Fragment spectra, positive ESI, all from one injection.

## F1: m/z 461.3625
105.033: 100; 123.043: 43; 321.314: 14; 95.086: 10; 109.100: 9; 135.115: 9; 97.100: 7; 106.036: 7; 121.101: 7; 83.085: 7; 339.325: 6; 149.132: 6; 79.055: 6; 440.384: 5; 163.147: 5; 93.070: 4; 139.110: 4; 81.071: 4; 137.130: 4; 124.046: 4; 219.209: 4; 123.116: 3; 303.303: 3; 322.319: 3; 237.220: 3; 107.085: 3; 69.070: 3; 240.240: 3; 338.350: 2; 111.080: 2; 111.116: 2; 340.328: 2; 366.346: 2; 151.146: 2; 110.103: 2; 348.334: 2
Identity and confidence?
Tentative composition C29H49O4+. Observed at 9.4 min.
Assigned peaks: 339.325 = C22H43O2+; 321.314 = C22H41O+; 163.147 = C12H19+; 149.132 = C11H17+; 139.110 = C9H15O+; 135.115 = C10H15+; 123.043 = C7H7O2+; 121.101 = C9H13+; 109.100 = C8H13+; 105.033 = C7H5O+; 97.100 = C7H13+; 95.086 = C7H11+; 93.070 = C7H9+; 83.085 = C6H11+; 79.055 = C6H7+

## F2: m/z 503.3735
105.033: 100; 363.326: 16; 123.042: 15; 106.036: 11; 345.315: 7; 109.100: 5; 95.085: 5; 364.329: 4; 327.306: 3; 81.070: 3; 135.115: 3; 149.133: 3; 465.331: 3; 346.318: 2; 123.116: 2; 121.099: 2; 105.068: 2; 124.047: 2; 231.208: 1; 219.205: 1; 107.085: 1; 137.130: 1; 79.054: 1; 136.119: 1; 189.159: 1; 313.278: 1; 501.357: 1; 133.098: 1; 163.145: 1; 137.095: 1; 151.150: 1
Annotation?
Tentative composition C31H51O5+. Observed at 9.5 min.
Assigned peaks: 363.326 = C24H43O2+; 345.315 = C24H41O+; 123.042 = C7H7O2+; 109.100 = C8H13+; 105.033 = C7H5O+; 95.085 = C7H11+

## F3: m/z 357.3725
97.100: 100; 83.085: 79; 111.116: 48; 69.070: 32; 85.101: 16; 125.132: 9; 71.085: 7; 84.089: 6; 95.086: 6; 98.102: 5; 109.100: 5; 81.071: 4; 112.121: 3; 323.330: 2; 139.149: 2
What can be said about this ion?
C23H49O2+; most likely C23H48O2 as [M+H]+. No structure assigned. Observed at 9.6 min.
Assigned peaks: 125.132 = C9H17+; 111.116 = C8H15+; 109.100 = C8H13+; 97.100 = C7H13+; 95.086 = C7H11+; 85.101 = C6H13+; 83.085 = C6H11+; 81.071 = C6H9+; 71.085 = C5H11+; 69.070 = C5H9+
Candidates for C23H48O2 [M+H]+, with the chance of each: tricosane-1,13-diol, CCCCCCCCCCC(O)CCCCCCCCCCCCO 9%; tricosane-1,12-diol, CCCCCCCCCCCC(O)CCCCCCCCCCCO 8%; tricosane-1,23-diol, OCCCCCCCCCCCCCCCCCCCCCCCO 4%; none of these 79%

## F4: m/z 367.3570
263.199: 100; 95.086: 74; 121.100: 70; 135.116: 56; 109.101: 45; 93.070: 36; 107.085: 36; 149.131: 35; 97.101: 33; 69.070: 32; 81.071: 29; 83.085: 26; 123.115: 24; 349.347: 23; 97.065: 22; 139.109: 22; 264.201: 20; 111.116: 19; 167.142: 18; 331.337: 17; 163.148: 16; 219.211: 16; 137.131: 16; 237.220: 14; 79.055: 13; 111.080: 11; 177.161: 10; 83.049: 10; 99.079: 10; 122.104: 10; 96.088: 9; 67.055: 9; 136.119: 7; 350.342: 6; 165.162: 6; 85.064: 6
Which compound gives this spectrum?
Composition C24H47O2+; not identified further. Observed at 8.2 min.
Assigned peaks: 349.347 = C24H45O+ loss of H2O; 331.337 = C24H43+ loss of 2 H2O; 237.220 = C16H29O+; 177.161 = C13H21+; 167.142 = C11H19O+; 165.162 = C12H21+; 163.148 = C12H19+; 149.131 = C11H17+; 139.109 = C9H15O+; 137.131 = C10H17+; 135.116 = C10H15+; 123.115 = C9H15+; 121.100 = C9H13+; 111.116 = C8H15+; 111.080 = C7H11O+; 109.101 = C8H13+; 107.085 = C8H11+; 99.079 = C6H11O+; 97.101 = C7H13+; 97.065 = C6H9O+; 95.086 = C7H11+; 93.070 = C7H9+; 85.064 = C5H9O+; 83.085 = C6H11+; 83.049 = C5H7O+; 79.055 = C6H7+; 69.070 = C5H9+; 67.055 = C5H7+

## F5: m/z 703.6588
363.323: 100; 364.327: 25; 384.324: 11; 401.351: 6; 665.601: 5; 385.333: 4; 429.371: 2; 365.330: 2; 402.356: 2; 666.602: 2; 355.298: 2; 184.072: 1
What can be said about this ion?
Tentative composition C46H87O4+. Observed at 9.6 min.
Assigned peaks: 363.323 = C24H43O2+

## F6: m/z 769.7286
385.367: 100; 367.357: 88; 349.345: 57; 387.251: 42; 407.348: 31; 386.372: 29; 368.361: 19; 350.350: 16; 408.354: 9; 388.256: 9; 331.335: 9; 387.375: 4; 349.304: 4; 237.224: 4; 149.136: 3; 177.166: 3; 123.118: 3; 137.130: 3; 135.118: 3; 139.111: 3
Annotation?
Tentative composition C48H97O6+. Another ion of the same compound would help confirm this. Observed at 8.3 min.
Assigned peaks: 407.348 = C26H47O3+; 385.367 = C24H49O3+; 367.357 = C24H47O2+; 349.345 = C24H45O+; 349.304 = C23H41O2+; 331.335 = C24H43+

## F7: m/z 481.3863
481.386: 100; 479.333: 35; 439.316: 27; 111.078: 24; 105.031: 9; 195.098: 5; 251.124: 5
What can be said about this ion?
Composition C27H54NaO5+; not identified further. Another ion of the same compound would help confirm this. Observed at 9.0 min.

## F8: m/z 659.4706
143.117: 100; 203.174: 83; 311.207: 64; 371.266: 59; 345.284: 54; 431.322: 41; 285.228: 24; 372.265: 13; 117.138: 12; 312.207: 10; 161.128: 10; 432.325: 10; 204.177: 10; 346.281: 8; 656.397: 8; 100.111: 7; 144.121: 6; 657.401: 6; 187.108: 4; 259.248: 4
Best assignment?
C32H63N6O8+; most likely C32H62N6O8 as [M+H]+. No structure assigned. Observed at 7.2 min.
Assigned peaks: 431.322 = C21H43N4O5+; 371.266 = C18H35N4O4+; 203.174 = C10H23N2O2+; 161.128 = C7H17N2O2+; 143.117 = C7H15N2O+; 117.138 = C6H17N2+; 100.111 = C6H14N+
Candidates for C32H62N6O8 [M+H]+, with the chance of each: CC(C)OC(=O)NCCCCCCNC(=O)N(CCCCCCNC(=O)OC(C)C)C(=O)NCCCCCCNC(=O)OC(C)C (in silico) 21%; none of these 79%

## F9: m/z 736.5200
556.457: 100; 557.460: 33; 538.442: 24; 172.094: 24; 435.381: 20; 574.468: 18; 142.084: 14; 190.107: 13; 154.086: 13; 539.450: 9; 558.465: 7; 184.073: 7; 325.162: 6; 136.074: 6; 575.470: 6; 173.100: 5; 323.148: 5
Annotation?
C38H74NO12+; most likely C38H73NO12 as [M+H]+. No structure assigned. Observed at 8.8 min.
Assigned peaks: 574.468 = C32H64NO7+; 556.457 = C32H62NO6+; 538.442 = C32H60NO5+; 435.381 = C28H51O3+; 325.162 = C17H25O6+; 323.148 = C17H23O6+; 190.107 = C8H16NO4+; 184.073 = C12H10NO+; 172.094 = C8H14NO3+; 154.086 = C8H12NO2+; 142.084 = C7H12NO2+; 136.074 = C8H10NO+
Candidates for C38H73NO12 [M+H]+, with the chance of each: CCCCCCCCCCCCCCCCCCCCCCC(O)C(=O)NC(COC1OC(CO)C(O)C(O)C1O)C(O)C(O)CCCC(=O)O (in silico) 13%; none of these 87%

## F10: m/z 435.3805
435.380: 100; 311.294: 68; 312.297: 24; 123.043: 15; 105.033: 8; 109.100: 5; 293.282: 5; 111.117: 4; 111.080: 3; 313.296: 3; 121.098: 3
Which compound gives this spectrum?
C26H52NaO3+; most likely C26H52O3 as [M+Na]+. No structure assigned. Class: Fatty Acyls. Another ion of the same compound would help confirm this. Observed at 8.8 min.
Assigned peaks: 435.380 = precursor; 311.294 = C20H39O2+; 111.117 = C8H15+; 111.080 = C7H11O+

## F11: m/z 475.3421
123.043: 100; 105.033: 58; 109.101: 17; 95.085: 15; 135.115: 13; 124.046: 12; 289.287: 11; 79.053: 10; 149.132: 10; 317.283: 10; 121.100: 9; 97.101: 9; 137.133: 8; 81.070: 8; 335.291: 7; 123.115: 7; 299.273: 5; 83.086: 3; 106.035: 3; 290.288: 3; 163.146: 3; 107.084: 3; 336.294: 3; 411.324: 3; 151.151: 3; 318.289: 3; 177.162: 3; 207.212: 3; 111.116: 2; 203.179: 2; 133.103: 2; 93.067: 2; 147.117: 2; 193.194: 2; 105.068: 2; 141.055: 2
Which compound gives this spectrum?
Tentative composition C29H47O5+. Observed at 9.2 min.
Assigned peaks: 335.291 = C22H39O2+; 317.283 = C22H37O+; 299.273 = C22H35+; 289.287 = C21H37+; 149.132 = C11H17+; 137.133 = C10H17+; 135.115 = C10H15+; 123.115 = C9H15+; 123.043 = C7H7O2+; 121.100 = C9H13+; 109.101 = C8H13+; 105.033 = C7H5O+; 97.101 = C7H13+; 95.085 = C7H11+; 81.070 = C6H9+; 79.053 = C6H7+

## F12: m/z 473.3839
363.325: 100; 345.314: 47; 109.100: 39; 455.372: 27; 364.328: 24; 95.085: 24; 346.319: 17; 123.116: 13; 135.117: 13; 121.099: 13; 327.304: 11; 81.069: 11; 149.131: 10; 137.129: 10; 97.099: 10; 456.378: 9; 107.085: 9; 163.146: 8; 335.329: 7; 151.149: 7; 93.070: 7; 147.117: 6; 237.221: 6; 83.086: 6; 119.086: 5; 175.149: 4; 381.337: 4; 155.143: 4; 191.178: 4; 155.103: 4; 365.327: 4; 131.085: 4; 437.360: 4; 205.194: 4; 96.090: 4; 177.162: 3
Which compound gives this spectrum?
Probably MG 24:1;O2, C27H52O6, as [M+H]+. Observed at 7.6 min.
Assigned peaks: 455.372 = C27H51O5+ loss of H2O; 381.337 = C24H45O3+ loss of C3H8O3; 363.325 = C24H43O2+; 345.314 = C24H41O+; 335.329 = C23H43O+; 327.304 = C24H39+; 237.221 = C16H29O+; 175.149 = C13H19+; 163.146 = C12H19+; 155.143 = C10H19O+; 151.149 = C11H19+; 149.131 = C11H17+; 147.117 = C11H15+; 135.117 = C10H15+; 123.116 = C9H15+; 121.099 = C9H13+; 119.086 = C9H11+; 109.100 = C8H13+; 107.085 = C8H11+; 97.099 = C7H13+; 95.085 = C7H11+; 93.070 = C7H9+; 83.086 = C6H11+; 81.069 = C6H9+

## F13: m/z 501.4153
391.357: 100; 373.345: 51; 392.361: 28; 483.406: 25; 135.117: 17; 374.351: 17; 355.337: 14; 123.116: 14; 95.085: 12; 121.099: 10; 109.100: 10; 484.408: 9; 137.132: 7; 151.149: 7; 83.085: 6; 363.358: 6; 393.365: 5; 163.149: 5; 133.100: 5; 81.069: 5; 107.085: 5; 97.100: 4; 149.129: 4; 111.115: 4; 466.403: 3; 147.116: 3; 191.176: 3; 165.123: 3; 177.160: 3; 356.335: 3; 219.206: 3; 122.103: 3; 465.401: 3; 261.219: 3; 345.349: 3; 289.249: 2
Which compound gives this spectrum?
Probably MG 26:1;O2, C29H56O6, as [M+H]+. Observed at 8.2 min.
Assigned peaks: 483.406 = C29H55O5+ loss of H2O; 391.357 = C26H47O2+; 373.345 = C26H45O+; 363.358 = C25H47O+; 355.337 = C26H43+; 151.149 = C11H19+; 137.132 = C10H17+; 135.117 = C10H15+; 133.100 = C10H13+; 123.116 = C9H15+; 121.099 = C9H13+; 109.100 = C8H13+; 107.085 = C8H11+; 97.100 = C7H13+; 95.085 = C7H11+; 83.085 = C6H11+; 81.069 = C6H9+

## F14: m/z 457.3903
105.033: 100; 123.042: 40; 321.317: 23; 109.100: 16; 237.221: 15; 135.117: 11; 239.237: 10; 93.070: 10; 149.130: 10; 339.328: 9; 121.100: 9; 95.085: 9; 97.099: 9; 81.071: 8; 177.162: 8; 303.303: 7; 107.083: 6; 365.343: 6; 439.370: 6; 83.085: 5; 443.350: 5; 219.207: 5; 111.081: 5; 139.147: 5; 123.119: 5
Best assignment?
By mass alone: 135.117 C10H15+, 97.099 C7H13+, 93.070 C7H9+, 83.085 C6H11+, 81.071 C6H9+. No formula scored well. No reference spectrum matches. Observed at 9.4 min.

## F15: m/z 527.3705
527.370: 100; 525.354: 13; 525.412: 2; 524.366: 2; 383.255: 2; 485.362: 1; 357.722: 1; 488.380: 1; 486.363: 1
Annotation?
Candidate ion formulas, none certain: C33H51O5+ 0.15. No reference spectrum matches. Observed at 9.0 min.

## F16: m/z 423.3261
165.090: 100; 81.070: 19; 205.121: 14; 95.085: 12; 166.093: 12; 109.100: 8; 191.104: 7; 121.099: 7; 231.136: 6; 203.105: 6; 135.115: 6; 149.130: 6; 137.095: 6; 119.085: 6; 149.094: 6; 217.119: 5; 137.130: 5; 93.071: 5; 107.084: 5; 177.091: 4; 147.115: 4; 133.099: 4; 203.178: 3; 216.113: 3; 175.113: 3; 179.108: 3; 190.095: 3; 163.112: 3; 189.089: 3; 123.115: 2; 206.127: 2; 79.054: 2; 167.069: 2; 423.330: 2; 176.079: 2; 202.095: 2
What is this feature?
Candidate ion formulas, none certain: C29H43O2+ 0.68; C22H47O7+ 0.08. Assuming C29H43O2+: main product ions: 231.136 C15H19O2+, 217.119 C14H17O2+, 205.121 C13H17O2+, 203.105 C13H15O2+, 191.104 C12H15O2+, 177.091 C11H13O2+, 165.090 C10H13O2+, 149.130 C11H17+, 149.094 C10H13O+, 137.130 C10H17+, 137.095 C9H13O+, 135.115 C10H15+, 121.099 C9H13+, 119.085 C9H11+, 109.100 C8H13+, 107.084 C8H11+, 95.085 C7H11+, 93.071 C7H9+, 81.070 C6H9+. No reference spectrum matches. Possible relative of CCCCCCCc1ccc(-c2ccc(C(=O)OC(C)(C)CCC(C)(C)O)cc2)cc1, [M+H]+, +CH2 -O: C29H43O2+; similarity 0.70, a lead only. Observed at 9.6 min.

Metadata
Source given for the study: food metagenome
Instrument: maXis
Sample metadata: material: husk of betel nut; method: dilution 1x
Study: GFOP - subsets - Qemistree
